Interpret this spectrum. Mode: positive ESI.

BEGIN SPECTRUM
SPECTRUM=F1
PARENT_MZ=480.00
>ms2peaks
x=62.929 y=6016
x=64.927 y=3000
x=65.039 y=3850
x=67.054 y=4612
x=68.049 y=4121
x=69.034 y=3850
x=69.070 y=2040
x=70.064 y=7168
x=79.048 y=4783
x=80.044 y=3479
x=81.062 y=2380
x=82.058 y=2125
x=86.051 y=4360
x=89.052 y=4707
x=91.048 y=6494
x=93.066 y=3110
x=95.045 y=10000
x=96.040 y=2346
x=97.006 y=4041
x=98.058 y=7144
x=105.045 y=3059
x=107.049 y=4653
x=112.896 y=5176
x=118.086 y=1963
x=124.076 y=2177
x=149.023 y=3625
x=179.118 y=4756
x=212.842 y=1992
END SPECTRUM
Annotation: Reads as inorganic or metal-containing ion. This scan alone may not settle the call. (p = 0.78). Retention 118 s.

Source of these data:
Organism listed for the study: Water
Material: drinking water passive sampler extract
Method: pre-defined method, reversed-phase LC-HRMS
Keywords: Network
MassIVE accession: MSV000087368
